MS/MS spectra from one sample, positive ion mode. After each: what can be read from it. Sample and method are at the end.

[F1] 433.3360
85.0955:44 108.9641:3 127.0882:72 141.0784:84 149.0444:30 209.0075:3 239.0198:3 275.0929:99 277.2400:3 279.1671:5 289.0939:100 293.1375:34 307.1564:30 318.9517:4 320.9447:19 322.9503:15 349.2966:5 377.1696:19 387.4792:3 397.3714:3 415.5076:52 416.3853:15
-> Ion formula probably C27H45O4+. This scan alone may not settle the call. Some main peaks are unassigned, so the spectrum may be mixed. Retention 3779 s.

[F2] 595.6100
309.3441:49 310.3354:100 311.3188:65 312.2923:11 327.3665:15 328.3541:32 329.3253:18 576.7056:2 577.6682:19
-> Ion formula probably C38H77N2O2+. What was isolated is the M+2 isotope of that ion. Confidence 0.78. Retention 3791 s.

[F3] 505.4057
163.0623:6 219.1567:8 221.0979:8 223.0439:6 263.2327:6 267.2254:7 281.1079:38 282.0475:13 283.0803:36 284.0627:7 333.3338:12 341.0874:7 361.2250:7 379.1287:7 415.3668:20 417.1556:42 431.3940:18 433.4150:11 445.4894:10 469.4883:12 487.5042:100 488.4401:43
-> Reads as siloxane background ion. This scan alone may not settle the call. Confidence 0.93. Retention 3800 s.

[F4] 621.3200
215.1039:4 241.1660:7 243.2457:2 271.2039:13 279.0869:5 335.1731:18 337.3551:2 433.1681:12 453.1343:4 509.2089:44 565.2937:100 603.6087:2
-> Ion C33H51O7P2+, likely [M+H]+ of C33H50O7P2; structure open. Class: Benzene and substituted derivatives. This scan alone may not settle the call. Confidence 0.89. Retention 3806 s.
Peak formulas, by exact mass: 565.2937 = C30H47O6P2+
Possible structures for C33H50O7P2 [M+H]+ (probability): CC(C)(C)c1ccc(OP2OCC3(CO2)COP(=O)(Oc2ccc(C(C)(C)C)cc2C(C)(C)C)OC3)c(C(C)(C)C)c1 0.29; CC(C)(C)c1ccc(OP2(=O)OCC3(CO2)COP(=O)(c2ccc(C(C)(C)C)cc2C(C)(C)C)OC3)c(C(C)(C)C)c1 (in silico) 0.03; not listed 0.68

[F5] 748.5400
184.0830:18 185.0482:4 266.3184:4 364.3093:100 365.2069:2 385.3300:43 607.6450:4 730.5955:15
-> Ion formula probably C43H75NO7P+. Retention 3806 s.

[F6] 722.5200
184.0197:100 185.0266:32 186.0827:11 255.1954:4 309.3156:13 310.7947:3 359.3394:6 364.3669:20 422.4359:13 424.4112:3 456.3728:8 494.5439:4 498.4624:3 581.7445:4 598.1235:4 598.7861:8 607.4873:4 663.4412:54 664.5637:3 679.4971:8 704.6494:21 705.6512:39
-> Composition C41H73NO7P+; not identified further. This scan alone may not settle the call. Retention 3808 s.

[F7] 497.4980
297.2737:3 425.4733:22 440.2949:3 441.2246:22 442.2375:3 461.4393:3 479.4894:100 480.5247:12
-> Ion formula probably C32H65O3+. Confidence 0.55. Retention 3825 s.
Peak formulas, by exact mass: 425.4733 = C29H61O+; 479.4894 = C32H63O2+

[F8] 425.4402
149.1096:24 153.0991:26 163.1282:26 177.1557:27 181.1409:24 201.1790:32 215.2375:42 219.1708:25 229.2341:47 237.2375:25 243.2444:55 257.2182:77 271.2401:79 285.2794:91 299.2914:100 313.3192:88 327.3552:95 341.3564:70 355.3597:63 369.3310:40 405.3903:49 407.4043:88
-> Composition C28H57O2+; not identified further. This scan alone may not settle the call. Some main peaks are unassigned, so the spectrum may be mixed. Retention 3829 s.

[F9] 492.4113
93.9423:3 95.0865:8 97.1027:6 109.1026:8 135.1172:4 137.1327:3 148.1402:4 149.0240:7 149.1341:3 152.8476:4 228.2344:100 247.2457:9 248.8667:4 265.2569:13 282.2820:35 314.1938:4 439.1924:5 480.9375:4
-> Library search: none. Tentative formulas, best first: C30H54NO4+, score 0.43; C27H58NO4S+, score 0.23. Fragments with one fitting formula: 109.1026 C8H13+, 97.1027 C7H13+. Retention 3838 s.

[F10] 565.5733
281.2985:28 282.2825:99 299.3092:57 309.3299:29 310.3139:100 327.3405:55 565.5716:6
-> [M+H]+ of C36H72N2O2; probably N-[2-(hexadecanoylamino)ethyl]octadecanamide, CCCCCCCCCCCCCCCCCC(=O)NCCNC(=O)CCCCCCCCCCCCCCC or a near isomer. Class: Fatty Acyls. Confidence 0.73. Retention 3838 s.
Peak formulas, by exact mass: 281.2985 = C18H37N2+; 282.2825 = C18H36NO+; 299.3092 = C18H39N2O+; 309.3299 = C20H41N2+; 310.3139 = C20H40NO+; 327.3405 = C20H43N2O+; 565.5716 = C36H73N2O2+ (precursor)
Possible structures for C36H72N2O2 [M+H]+ (probability): N-[2-(hexadecanoylamino)ethyl]octadecanamide, CCCCCCCCCCCCCCCCCC(=O)NCCNC(=O)CCCCCCCCCCCCCCC 0.73; not listed 0.27

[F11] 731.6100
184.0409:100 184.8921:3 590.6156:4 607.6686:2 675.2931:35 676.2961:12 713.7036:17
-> Ion formula probably C41H84N2O6P+. Retention 3850 s.

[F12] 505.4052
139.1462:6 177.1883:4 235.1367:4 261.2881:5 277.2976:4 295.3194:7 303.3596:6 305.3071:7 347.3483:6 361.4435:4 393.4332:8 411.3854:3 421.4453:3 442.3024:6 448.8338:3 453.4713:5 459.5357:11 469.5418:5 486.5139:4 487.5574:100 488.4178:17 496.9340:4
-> Ion formula probably C30H53N2O4+. This scan alone may not settle the call. Some main peaks are unassigned, so the spectrum may be mixed. Retention 3867 s.

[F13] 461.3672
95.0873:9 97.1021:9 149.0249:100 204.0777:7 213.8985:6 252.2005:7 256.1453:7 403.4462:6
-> Ion formula probably C29H49O4+. Class: Benzene and substituted derivatives. Confidence 0.82. Retention 3867 s.
Peak formulas, by exact mass: 95.0873 = C7H11+; 97.1021 = C7H13+; 149.0249 = C8H5O3+
Possible structures for C29H48O4 [M+H]+ (probability): 2-henicosoxycarbonylbenzoic acid, CCCCCCCCCCCCCCCCCCCCCOC(=O)c1ccccc1C(=O)O 0.10; 1-O-decyl 2-O-undecyl benzene-1,2-dicarboxylate, CCCCCCCCCCCOC(=O)c1ccccc1C(=O)OCCCCCCCCCC 0.07; not listed 0.83

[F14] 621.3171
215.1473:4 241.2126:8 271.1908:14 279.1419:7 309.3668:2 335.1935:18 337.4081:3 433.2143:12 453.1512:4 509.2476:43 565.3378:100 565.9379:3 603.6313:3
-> Composition C33H51O7P2+; not identified further. This scan alone may not settle the call. Retention 3868 s.

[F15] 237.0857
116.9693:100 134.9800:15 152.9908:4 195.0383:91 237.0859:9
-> Probably not a sample metabolite as such: calcium adduct ion, CaC8H21O3S+. Confidence 0.93. Retention 3869 s.

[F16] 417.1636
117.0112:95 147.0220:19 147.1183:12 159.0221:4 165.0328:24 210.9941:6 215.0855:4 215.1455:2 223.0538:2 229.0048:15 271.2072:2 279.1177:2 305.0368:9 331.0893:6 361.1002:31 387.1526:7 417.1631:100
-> Tentatively CC(C)(C)c1ccc(OP2OCC3(COP(O)OC3)CO2)c(C(C)(C)C)c1 or a related isomer (C19H30O6P2, [M+H]+). Confidence 0.52. Retention 3883 s.
Peak formulas, by exact mass: 147.0220 = C5H8O3P+; 147.1183 = C11H15+; 210.9941 = C5H9O5P2+; 229.0048 = C5H11O6P2+; 305.0368 = C11H15O6P2+; 331.0893 = C14H21O5P2+; 361.1002 = C15H23O6P2+; 387.1526 = C18H29O5P2+; 417.1631 = C19H31O6P2+ (precursor)
Possible structures for C19H30O6P2 [M+H]+ (probability): CC(C)(C)c1ccc(OP2OCC3(COP(O)OC3)CO2)c(C(C)(C)C)c1 0.35; CC(C)(C)c1cccc(C(C)(C)C)c1OP1OCC2(COP(O)OC2)CO1 (in silico) 0.03; not listed 0.62

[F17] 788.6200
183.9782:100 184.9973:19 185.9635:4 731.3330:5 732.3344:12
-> Ion formula probably C44H87NO8P+. Confidence 0.55. Retention 3884 s.

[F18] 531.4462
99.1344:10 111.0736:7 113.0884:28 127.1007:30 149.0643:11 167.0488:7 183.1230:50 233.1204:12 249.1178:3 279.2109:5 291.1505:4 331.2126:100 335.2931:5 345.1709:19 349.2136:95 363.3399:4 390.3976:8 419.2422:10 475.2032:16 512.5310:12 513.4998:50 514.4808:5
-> Ion formula probably C34H59O4+. This scan alone may not settle the call. Some main peaks are unassigned, so the spectrum may be mixed. Retention 3893 s.

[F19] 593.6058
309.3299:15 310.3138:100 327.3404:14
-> [M+H]+ of C38H76N2O2; probably CCCCCCCCCCCCCCCCCC(=O)NCCNC(=O)CCCCCCCCCCCCCCCCC or a near isomer. Class: Fatty Acyls. Confidence 0.75. Retention 3897 s.
Peak formulas, by exact mass: 309.3299 = C20H41N2+; 310.3138 = C20H40NO+; 327.3404 = C20H43N2O+
Possible structures for C38H76N2O2 [M+H]+ (probability): CCCCCCCCCCCCCCCCCC(=O)NCCNC(=O)CCCCCCCCCCCCCCCCC 0.75; not listed 0.25

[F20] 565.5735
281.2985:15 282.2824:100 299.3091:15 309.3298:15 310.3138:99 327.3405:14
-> [M+H]+ of C36H72N2O2; probably N-[2-(hexadecanoylamino)ethyl]octadecanamide, CCCCCCCCCCCCCCCCCC(=O)NCCNC(=O)CCCCCCCCCCCCCCC or a near isomer. Class: Fatty Acyls. Confidence 0.73. Retention 3902 s.
Peak formulas, by exact mass: 281.2985 = C18H37N2+; 282.2824 = C18H36NO+; 299.3091 = C18H39N2O+; 309.3298 = C20H41N2+; 310.3138 = C20H40NO+; 327.3405 = C20H43N2O+
Possible structures for C36H72N2O2 [M+H]+ (probability): N-[2-(hexadecanoylamino)ethyl]octadecanamide, CCCCCCCCCCCCCCCCCC(=O)NCCNC(=O)CCCCCCCCCCCCCCC 0.73; not listed 0.27

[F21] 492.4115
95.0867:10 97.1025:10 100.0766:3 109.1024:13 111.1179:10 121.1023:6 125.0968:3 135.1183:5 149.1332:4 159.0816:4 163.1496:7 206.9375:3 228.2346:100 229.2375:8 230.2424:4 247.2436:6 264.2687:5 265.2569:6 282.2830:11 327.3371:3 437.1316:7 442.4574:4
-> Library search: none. Tentative formulas, best first: C30H54NO4+, score 0.29. Fragments with one fitting formula: 111.1179 C8H15+, 97.1025 C7H13+, 95.0867 C7H11+. Retention 3906 s.

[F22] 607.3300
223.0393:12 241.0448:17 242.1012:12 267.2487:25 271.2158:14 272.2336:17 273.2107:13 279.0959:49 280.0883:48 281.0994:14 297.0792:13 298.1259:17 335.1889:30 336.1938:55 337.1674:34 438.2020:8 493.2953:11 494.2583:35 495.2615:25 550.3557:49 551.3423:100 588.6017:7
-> Ion formula probably C33H51O6P2+. What was isolated is the M+2 isotope of that ion. Retention 3924 s.

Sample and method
Sample origin: Mus musculus
Acquired on: LTQ Orbitrap Velos
Preparation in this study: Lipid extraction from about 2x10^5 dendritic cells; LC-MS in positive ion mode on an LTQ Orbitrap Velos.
Sample metadata: material: dendritic cells; method: lipidomics, positive mode, LTQ Orbitrap Velos; treatment: mock inoculum; time: 8 h
Dataset: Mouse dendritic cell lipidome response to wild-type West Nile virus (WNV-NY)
